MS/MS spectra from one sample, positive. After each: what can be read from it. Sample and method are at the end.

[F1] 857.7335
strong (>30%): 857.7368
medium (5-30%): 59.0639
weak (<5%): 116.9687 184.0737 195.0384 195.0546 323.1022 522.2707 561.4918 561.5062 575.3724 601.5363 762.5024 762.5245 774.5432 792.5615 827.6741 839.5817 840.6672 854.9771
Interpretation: Ion formula probably C53H97N2O6+. Another ion of the same compound would help confirm this. It comes off at 9.7 min.

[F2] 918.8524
strong (>30%): 918.8625
medium (5-30%): 264.2687 [C18H34N+] 614.6240 [C42H80NO+] 879.7408
weak (<5%): 392.3882 [C26H50NO+] 575.4991 577.5173 603.5350 [C39H71O4+] 605.5443 607.5692 [C39H75O4+] 636.6271 828.6697 858.7662 900.8715 901.7770 915.9620
Interpretation: Ion formula probably C58H112NO6+. Class: Glycerolipids. It comes off at 10.4 min.

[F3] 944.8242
strong (>30%): 577.5246 645.5851 [C42H77O4+] 671.5974 [C42H80NaO4+]
medium (5-30%): 549.4920 [C35H65O4+] 579.5273 603.5231 [C35H71O7+] 603.5416 605.5406 [C38H71NO4+•] 643.5596 645.6313 647.5867 673.5992 673.6151 699.6520 [C43H87O6+] 859.5192
Interpretation: Ion formula probably C57H111NNaO7+. Another ion of the same compound would help confirm this. It comes off at 11.1 min.

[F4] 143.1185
strong (>30%): 59.0635 60.0472 101.1085 [C5H13N2+] 102.0924 [C5H12NO+] 143.1169 [precursor]
medium (5-30%): 84.0829 108.0829 125.0958 126.0914 [C7H12NO+]
weak (<5%): 55.0575 60.0855 71.0560 83.0528 83.0864 86.0659 97.1010 101.0367 101.0467 101.0694 109.0656 125.0247 125.0616
Interpretation: Ion formula probably C7H15N2O+. The call may need more than this one scan. It comes off at 11.7 min.

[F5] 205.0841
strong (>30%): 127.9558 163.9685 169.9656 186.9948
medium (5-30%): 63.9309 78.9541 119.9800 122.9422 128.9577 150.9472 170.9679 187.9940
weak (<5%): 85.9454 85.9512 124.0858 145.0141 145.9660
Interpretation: Likely inorganic or metal-containing ion. It comes off at 12.6 min.

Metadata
Organism listed for the study: Homo sapiens/Rattus norvegicus
Run details: method: QTOF positive mode
Title: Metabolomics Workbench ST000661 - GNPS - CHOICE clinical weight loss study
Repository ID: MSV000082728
